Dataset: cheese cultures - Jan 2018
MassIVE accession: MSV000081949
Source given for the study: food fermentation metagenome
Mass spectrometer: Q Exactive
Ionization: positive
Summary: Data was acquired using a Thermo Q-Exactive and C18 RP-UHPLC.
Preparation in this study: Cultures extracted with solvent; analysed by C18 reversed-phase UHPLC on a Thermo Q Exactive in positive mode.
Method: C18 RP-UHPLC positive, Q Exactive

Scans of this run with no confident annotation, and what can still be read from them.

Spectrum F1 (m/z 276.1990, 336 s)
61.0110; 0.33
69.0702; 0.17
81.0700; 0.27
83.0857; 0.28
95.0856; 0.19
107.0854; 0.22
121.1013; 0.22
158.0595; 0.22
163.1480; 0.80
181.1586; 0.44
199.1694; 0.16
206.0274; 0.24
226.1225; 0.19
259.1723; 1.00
Mass differences fit NH3 to 259.1723. Tentative formulas, best first: C14H30NO2S+ 0.85. Top candidate: [M+H]+ of C14H29NO2S. Under C14H30NO2S+: main product ions: 259.1723 C14H27O2S+, 199.1694 C12H23O2+, 181.1586 C12H21O+, 163.1480 C12H19+, 121.1013 C9H13+, 107.0854 C8H11+, 95.0856 C7H11+, 83.0857 C6H11+, 81.0700 C6H9+, 69.0702 C5H9+, 61.0110 C2H5S+. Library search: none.

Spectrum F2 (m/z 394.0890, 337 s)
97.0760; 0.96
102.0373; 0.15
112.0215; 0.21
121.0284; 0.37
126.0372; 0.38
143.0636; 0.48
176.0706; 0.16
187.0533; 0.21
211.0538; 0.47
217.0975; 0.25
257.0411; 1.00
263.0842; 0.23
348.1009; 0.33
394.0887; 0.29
Ion C17H20N3O4S2+, likely [M+H]+ of C17H19N3O4S2; structure open. Estimated probability 0.77.
Fragment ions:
  394.0887 precursor
  348.1009 C16H18N3O4S+
  263.0842 C13H15N2O2S+
  257.0411 C10H13N2O2S2+
  217.0975 C12H13N2O2+
  176.0706 C10H10NO2+
  143.0636 C6H11N2S+
  126.0372 C6H8NS+
  121.0284 C7H5O2+
  112.0215 C5H6NS+
  102.0373 C4H8NS+
  97.0760 C5H9N2+

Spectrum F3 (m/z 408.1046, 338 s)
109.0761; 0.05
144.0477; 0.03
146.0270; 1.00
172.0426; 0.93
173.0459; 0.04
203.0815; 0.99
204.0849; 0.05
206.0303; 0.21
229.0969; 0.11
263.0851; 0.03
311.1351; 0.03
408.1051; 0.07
Ion C18H22N3O4S2+, likely [M+H]+ of C18H21N3O4S2; structure open. Estimated probability 0.73.
Fragment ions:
  408.1051 precursor
  229.0969 C13H13N2O2+
  206.0303 C7H12NO2S2+
  203.0815 C11H11N2O2+
  172.0426 C7H10NO2S+
  146.0270 C5H8NO2S+
  109.0761 C6H9N2+

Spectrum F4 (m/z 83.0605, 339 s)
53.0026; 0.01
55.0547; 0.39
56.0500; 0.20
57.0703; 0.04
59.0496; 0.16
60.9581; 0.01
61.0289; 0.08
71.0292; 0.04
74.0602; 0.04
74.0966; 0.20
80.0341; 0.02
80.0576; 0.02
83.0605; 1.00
Ion C4H7N2+, likely [M+H]+ of C4H6N2; structure open.

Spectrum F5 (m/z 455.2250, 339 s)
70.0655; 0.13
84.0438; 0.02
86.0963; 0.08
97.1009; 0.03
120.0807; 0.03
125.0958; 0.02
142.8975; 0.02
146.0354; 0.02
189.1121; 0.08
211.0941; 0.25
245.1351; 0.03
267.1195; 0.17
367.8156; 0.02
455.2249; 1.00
Fragments with one fitting formula: 125.0958 C8H13O+, 120.0807 C8H10N+, 97.1009 C7H13+, 86.0963 C5H12N+, 84.0438 C4H6NO+, 70.0655 C4H8N+. Commonly read as 86.0963 (leucine or isoleucine immonium), 70.0655 (proline immonium), though other structures fit. Formula: undetermined. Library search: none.

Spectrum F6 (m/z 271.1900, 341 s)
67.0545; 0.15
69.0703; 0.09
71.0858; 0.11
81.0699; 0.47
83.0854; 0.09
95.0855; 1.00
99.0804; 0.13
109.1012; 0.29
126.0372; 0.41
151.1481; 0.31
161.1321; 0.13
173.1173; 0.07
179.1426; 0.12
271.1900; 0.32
Ion C15H27O4+, likely [M+H]+ of C15H26O4; structure open. Estimated probability 0.86.
Fragment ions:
  271.1900 precursor
  179.1426 C12H19O+
  173.1173 C9H17O3+
  161.1321 C12H17+
  151.1481 C11H19+
  109.1012 C8H13+
  99.0804 C6H11O+
  95.0855 C7H11+
  83.0854 C6H11+
  81.0699 C6H9+
  71.0858 C5H11+
  69.0703 C5H9+
  67.0545 C5H7+

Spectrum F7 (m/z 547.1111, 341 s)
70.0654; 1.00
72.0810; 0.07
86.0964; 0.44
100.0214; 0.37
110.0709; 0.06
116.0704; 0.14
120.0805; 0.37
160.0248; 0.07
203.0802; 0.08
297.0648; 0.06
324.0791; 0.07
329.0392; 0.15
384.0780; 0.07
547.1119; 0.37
Ion C22H28N4NaO5S3+, likely [M+Na]+ of C22H28N4O5S3; structure open. This ion alone may not settle the call. Estimated probability 0.70.
Fragment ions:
  547.1119 precursor
  120.0805 C8H10N+
  116.0704 C5H10NO2+
  110.0709 C5H8N3+
  100.0214 C4H6NS+
  86.0964 C5H12N+
  72.0810 C4H10N+
  70.0654 C4H8N+

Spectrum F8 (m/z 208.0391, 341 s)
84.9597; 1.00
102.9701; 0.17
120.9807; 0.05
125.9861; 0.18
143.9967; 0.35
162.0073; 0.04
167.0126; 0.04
Likely calcium adduct ion: CaC7H10N3O2+. Estimated probability 0.80.
